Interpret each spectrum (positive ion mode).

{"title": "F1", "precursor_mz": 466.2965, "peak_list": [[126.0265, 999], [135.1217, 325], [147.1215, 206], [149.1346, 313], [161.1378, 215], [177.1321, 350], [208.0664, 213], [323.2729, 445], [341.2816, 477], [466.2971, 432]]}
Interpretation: The ion is C26H44NO4S+. A better scan would help confirm this. RT = 316 s

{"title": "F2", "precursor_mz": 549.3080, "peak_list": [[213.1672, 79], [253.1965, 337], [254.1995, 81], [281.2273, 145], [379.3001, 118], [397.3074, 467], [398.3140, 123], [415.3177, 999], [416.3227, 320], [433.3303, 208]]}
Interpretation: The ion is C27H49O9S+. A better scan would help confirm this. Some main peaks are unassigned, so the spectrum may be mixed. RT = 263 s

{"title": "F3", "precursor_mz": 1097.6185, "peak_list": [[397.3068, 118], [415.3209, 997, "C27H43O3+"], [416.3213, 248], [433.3295, 999, "C27H45O4+"], [434.3314, 360], [451.3428, 305], [469.3532, 278], [495.2780, 100], [513.2841, 185], [937.7046, 98]]}
Interpretation: Ion formula probably C54H97O18S2+. RT = 266 s

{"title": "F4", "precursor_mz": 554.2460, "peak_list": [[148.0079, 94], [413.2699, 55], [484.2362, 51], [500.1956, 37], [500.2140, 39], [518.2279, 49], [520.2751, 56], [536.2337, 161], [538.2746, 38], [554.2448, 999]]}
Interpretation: Neutral losses: 2 H2O to 518.2279, 3 H2O to 500.2140. No formula scored well. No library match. RT = 259 s

{"title": "F5", "precursor_mz": 556.3287, "peak_list": [[126.0260, 549], [161.1362, 275, "C9H21S+"], [201.1646, 486, "C15H21+"], [215.1799, 434, "C16H23+"], [236.0598, 999, "C8H14NO5S+"], [321.2553, 994], [340.1570, 292, "C17H26NO4S+"], [502.2960, 822], [503.3015, 324], [520.3075, 390, "C29H46NO5S+ (loss of 2 H2O)"]]}
Interpretation: C29H50NO7S+; most likely C29H49NO7S as [M+H]+. No structure assigned. RT = 302 s.
Chance of each structure for C29H49NO7S [M+H]+: CC(C(=O)CCC(C)C1CCC2C3C(O)CC4CC(O)CCC4(C)C3CCC12C)C(=O)NCCS(=O)(=O)O (in silico) 23% | something else 77%

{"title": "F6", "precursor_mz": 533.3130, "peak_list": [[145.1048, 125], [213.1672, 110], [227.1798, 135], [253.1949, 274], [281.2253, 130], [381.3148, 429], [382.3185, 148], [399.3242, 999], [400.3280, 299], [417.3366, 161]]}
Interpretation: The ion is C27H49O8S+. A better scan would help confirm this. Some main peaks are unassigned, so the spectrum may be mixed. RT = 286 s

{"title": "F7", "precursor_mz": 473.2365, "peak_list": [[120.0838, 135], [169.1393, 88], [215.1405, 999, "C10H19N2O3+"], [216.1491, 166, "C13H18N3+"], [231.1143, 156, "C13H15N2O2+"], [232.1202, 36]]}
Interpretation: Ion formula probably C24H33N4O6+. A better scan would help confirm this. RT = 214 s

{"title": "F8", "precursor_mz": 514.2819, "peak_list": [[126.0259, 227], [199.1492, 164, "C15H19+"], [227.1442, 365, "C16H19O+"], [253.1598, 196, "C18H21O+"], [317.2254, 329, "C24H29+ (loss of C2H15NO7S)"], [335.2356, 999, "C24H31O+ (loss of C2H13NO6S)"], [336.2395, 283], [353.2463, 437, "C24H33O2+ (loss of C2H11NO5S)"], [460.2476, 294, "C23H40O7S+•"], [478.2594, 239, "C26H40NO5S+ (loss of 2 H2O)"]]}
Interpretation: Likely 7-oxo-taurodeoxycholate, CC(CCC(=O)NCCS(=O)(=O)O)C1CCC2C3C(=O)CC4CC(O)CCC4(C)C3CC(O)C12C (C26H43NO7S, [M+H]+). RT = 240 s.
Chance of each structure for C26H43NO7S [M+H]+: 7-oxo-taurodeoxycholate, CC(CCC(=O)NCCS(=O)(=O)O)C1CCC2C3C(=O)CC4CC(O)CCC4(C)C3CC(O)C12C 70% | something else 30%

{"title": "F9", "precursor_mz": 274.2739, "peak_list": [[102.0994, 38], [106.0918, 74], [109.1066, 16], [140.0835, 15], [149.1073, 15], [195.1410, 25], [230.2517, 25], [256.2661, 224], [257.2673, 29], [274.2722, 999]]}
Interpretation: Ion formula probably C16H36NO2+. RT = 285 s

{"title": "F10", "precursor_mz": 580.3270, "peak_list": [[148.0072, 999, "C4H6NO3S+"], [417.2797, 103], [524.2679, 80, "C25H43NNaO7S+ (loss of C4H8)"], [526.2949, 415], [527.2989, 125], [542.2892, 648], [543.2920, 246], [544.2899, 228], [560.3030, 80], [562.3170, 98, "C29H49NNaO6S+ (loss of H2O)"]]}
Interpretation: Tentatively CC(CCCC(C)C1CCC2C3C(O)CC4CC(O)CCC4(C)C3CC(O)C12C)C(=O)NCCS(=O)(=O)O or a related isomer (C29H51NO7S, [M+Na]+). RT = 298 s.
Chance of each structure for C29H51NO7S [M+Na]+: CC(CCCC(C)C1CCC2C3C(O)CC4CC(O)CCC4(C)C3CC(O)C12C)C(=O)NCCS(=O)(=O)O 10% | CC(CCC(O)C(C)C(=O)NCCS(=O)(=O)O)C1CCC2C3C(O)CC4CC(O)CCC4(C)C3CCC12C (in silico) 5% | something else 85%

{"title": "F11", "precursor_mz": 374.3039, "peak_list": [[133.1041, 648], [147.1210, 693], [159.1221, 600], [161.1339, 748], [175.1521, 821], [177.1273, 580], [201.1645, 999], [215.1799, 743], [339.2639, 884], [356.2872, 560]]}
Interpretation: Ion formula probably C24H40NO2+. This ion alone may not settle the call. Some main peaks are unassigned, so the spectrum may be mixed. RT = 306 s

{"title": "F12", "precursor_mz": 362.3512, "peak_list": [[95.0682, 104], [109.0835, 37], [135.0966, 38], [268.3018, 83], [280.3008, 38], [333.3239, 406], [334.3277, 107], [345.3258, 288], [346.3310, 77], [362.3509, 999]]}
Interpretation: Neutral losses: NH3 to 345.3258. Tentative formulas, best first: C21H45N3Na+, score 0.11. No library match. RT = 321 s

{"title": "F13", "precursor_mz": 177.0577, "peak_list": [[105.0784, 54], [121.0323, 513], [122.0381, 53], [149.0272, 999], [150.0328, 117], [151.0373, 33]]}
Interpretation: Neutral losses: C2H4 to 149.0272. Tentative formulas, best first: C7H13O3S+, score 0.49. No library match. RT = 293 s

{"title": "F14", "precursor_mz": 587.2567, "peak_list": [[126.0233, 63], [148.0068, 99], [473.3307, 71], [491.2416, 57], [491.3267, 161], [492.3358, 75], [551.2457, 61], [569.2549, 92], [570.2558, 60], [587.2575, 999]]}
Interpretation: No formula scored well. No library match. RT = 267 s

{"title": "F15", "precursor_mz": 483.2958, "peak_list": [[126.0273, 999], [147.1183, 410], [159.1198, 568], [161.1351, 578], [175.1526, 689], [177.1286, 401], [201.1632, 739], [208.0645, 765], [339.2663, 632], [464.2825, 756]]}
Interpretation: No formula scored well. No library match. RT = 291 s

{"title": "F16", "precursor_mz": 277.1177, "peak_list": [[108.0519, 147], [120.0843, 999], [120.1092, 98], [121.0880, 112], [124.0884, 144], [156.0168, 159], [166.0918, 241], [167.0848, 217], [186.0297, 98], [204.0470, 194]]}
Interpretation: C14H17N2O4+; most likely C14H16N2O4 as [M+H]+. No structure assigned. Some main peaks are unassigned, so the spectrum may be mixed. RT = 168 s

{"title": "F17", "precursor_mz": 575.3707, "peak_list": [[126.0273, 241], [148.0077, 589], [321.2574, 203, "C16H37N2O2S+"], [379.2946, 276, "C22H39N2O3+ (loss of C7H16O4S)"], [502.2984, 558, "C26H46O7S+•"], [504.3124, 711, "C29H46NO4S+ (loss of H9NO3)"], [505.3254, 223, "C29H47NO4S+•"], [520.3055, 243], [524.2829, 179], [542.2904, 999]]}
Interpretation: C29H55N2O7S+; most likely C29H51NO7S as [M+NH4]+. No structure assigned. A better scan would help confirm this. RT = 298 s.
Chance of each structure for C29H51NO7S [M+NH4]+: CC(CCC(O)C(C)C(=O)NCCS(=O)(=O)O)C1CCC2C3C(O)CC4CC(O)CCC4(C)C3CCC12C (in silico) 15% | something else 85%

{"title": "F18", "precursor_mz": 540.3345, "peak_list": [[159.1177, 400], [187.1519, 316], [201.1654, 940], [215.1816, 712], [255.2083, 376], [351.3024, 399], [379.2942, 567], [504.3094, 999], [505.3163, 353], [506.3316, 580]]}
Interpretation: The ion is C29H50NO6S+. RT = 321 s

{"title": "F19", "precursor_mz": 513.2842, "peak_list": [[126.0246, 542], [159.1202, 229, "C9H19S+"], [199.1470, 296, "C15H19+"], [208.0676, 290], [209.1355, 398, "C13H21S+"], [213.1638, 351, "C16H21+"], [227.1440, 529, "C16H19O+"], [319.2452, 456, "C21H35S+ (loss of C6H10O7)"], [337.2505, 868, "C24H33O+ (loss of C3H12O6S)"], [462.2690, 999]]}
Interpretation: Ion formula probably C27H45O7S+. A better scan would help confirm this. RT = 269 s.
Chance of each structure for C27H48O9S [M+H-2H2O]+: 5beta-scymnol sulfate, CC(CCC(O)C(CO)COS(=O)(=O)O)C1CCC2C3C(O)CC4CC(O)CCC4(C)C3CC(O)C12C 32% | something else 68%

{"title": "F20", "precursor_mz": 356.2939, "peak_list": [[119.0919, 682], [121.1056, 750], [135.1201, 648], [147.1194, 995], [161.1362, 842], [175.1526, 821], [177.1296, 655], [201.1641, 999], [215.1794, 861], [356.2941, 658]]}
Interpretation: Ion formula probably C24H38NO+. Possibly formed in the source. Some main peaks are unassigned, so the spectrum may be mixed. RT = 304 s

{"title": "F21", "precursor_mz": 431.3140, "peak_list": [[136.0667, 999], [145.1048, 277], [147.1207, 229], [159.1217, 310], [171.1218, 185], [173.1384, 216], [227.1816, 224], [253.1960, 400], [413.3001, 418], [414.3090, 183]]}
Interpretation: The ion is C27H43O4+. A better scan would help confirm this. Some main peaks are unassigned, so the spectrum may be mixed. RT = 303 s

{"title": "F22", "precursor_mz": 532.2946, "peak_list": [[126.0281, 308], [208.0662, 310], [209.1365, 327, "C13H21S+"], [211.1505, 215, "C13H23S+"], [227.1441, 388, "C16H19O+"], [253.1564, 296], [317.2290, 373, "C21H33S+"], [335.2342, 999], [336.2373, 258], [460.2484, 502, "C23H40O7S+•"]]}
Interpretation: C26H46NO8S+; most likely C26H45NO8S as [M+H]+. No structure assigned. Likely class: Steroids and steroid derivatives. RT = 213 s.
Chance of each structure for C26H45NO8S [M+H]+: CC(CCC(=O)NCCS(=O)(=O)O)C1CCC2(O)C3C(O)CC4CC(O)CC(O)C4(C)C3CCC12C 4% | CC(CCC(=O)NCCS(=O)(=O)O)C1CCC2C3C(O)C(O)C4CC(O)CCC4(C)C3CC(O)C12C (in silico) 3% | CC(CCC(=O)NCCS(=O)(=O)O)C1CCC2C3C(O)CC4CC(O)CC(O)C4(C)C3CC(O)C12C (in silico) 3% | something else 90%

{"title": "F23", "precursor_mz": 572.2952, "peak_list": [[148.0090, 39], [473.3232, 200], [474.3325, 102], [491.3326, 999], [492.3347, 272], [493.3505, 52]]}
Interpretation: Ion formula probably C27H48NaO9S+. The selected precursor is its M+1 isotope peak. RT = 267 s

{"title": "F24", "precursor_mz": 308.2218, "peak_list": [[122.0596, 97, "C7H8NO+ (loss of C11H22O2)"], [136.0736, 74], [137.0886, 56], [179.1341, 100], [262.2204, 203], [286.0895, 55], [290.2118, 835, "C18H28NO2+ (loss of H2O)"], [291.2127, 130], [295.1254, 60], [308.2223, 999, "precursor"]]}
Interpretation: C18H30NO3+; most likely C18H29NO3 as [M+H]+. No structure assigned. A better scan would help confirm this. RT = 241 s.
Chance of each structure for C18H29NO3 [M+H]+: O=C(O)CC1(CN2CC3(CCCCC3)CC2=O)CCCCC1 25% | something else 75%

{"title": "F25", "precursor_mz": 536.2607, "peak_list": [[148.0075, 911, "C4H6NO3S+"], [337.2513, 226], [393.2365, 272], [411.2491, 999, "C24H36NaO4+ (loss of C2H7NO3S)"], [412.2535, 335], [462.2678, 419], [463.2696, 279], [502.2556, 214], [518.2548, 207, "C26H41NNaO6S+ (loss of H2O)"], [536.2619, 225, "precursor"]]}
Interpretation: C26H43NNaO7S+; most likely C26H43NO7S as [M+Na]+. No structure assigned. A better scan would help confirm this. RT = 251 s

{"title": "F26", "precursor_mz": 498.2871, "peak_list": [[126.0263, 999], [159.1224, 325], [208.0664, 425], [209.1307, 287], [213.1635, 260, "C16H21+"], [227.1460, 220, "C13H23OS+"], [319.2419, 291, "C24H31+ (loss of C2H13NO6S)"], [337.2515, 626, "C24H33O+ (loss of C2H11NO5S)"], [355.2555, 305], [462.2634, 303]]}
Interpretation: The ion is C26H44NO6S+. Likely class: Steroids and steroid derivatives. RT = 267 s

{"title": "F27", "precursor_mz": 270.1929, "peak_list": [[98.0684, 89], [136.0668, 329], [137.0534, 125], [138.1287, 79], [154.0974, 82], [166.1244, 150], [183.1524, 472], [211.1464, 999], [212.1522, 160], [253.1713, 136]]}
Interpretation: Ion formula probably C12H24N5O2+. A better scan would help confirm this. Some main peaks are unassigned, so the spectrum may be mixed. RT = 50 s

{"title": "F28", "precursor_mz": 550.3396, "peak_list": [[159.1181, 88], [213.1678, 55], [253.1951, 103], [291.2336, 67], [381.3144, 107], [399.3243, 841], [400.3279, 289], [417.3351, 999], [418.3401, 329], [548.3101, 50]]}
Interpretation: The ion is C27H52NO8S+. A better scan would help confirm this. RT = 287 s

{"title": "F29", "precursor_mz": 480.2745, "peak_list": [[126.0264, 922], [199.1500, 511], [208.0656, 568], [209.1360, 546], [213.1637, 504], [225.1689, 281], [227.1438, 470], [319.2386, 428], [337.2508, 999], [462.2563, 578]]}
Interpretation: The ion is C26H42NO5S+. A better scan would help confirm this. RT = 253 s

{"title": "F30", "precursor_mz": 497.2924, "peak_list": [[126.0271, 553], [147.1214, 179], [161.1348, 183], [175.1521, 155, "C10H23S+"], [201.1651, 416, "C15H21+"], [208.0660, 484], [215.1821, 367, "C13H27S+"], [321.2563, 195, "C24H33+ (loss of C3H12O6S)"], [339.2677, 499, "C24H35O+ (loss of C3H10O5S)"], [464.2814, 999]]}
Interpretation: C27H45O6S+; most likely C27H48O8S as [M+H-2H2O]+. No structure assigned. A better scan would help confirm this. RT = 285 s.
Chance of each structure for C27H48O8S [M+H-2H2O]+: CC(COS(=O)(=O)O)C(O)CCC(C)C1CCC2C3C(O)CC4CC(O)CCC4(C)C3CC(O)C12C 4% | CC(CO)C(CCC(C)C1CCC2C3C(O)CC4CC(O)CCC4(C)C3CC(O)C12C)OS(=O)(=O)O (in silico) 4% | 5b-Cyprinol sulfate, CC(CCCC(CO)COS(=O)(=O)O)C1CCC2C3C(O)CC4CC(O)CCC4(C)C3CC(O)C12C 3% | something else 89%

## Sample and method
Source given for the study: animalia
Mass spectrometer: maXis
Preparation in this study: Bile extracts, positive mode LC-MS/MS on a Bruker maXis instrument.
Material: bile
Method: positive mode LC-MS/MS, maXis
Title: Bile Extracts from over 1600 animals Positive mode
Tags: Bile Acids, Animals, Bile Salts
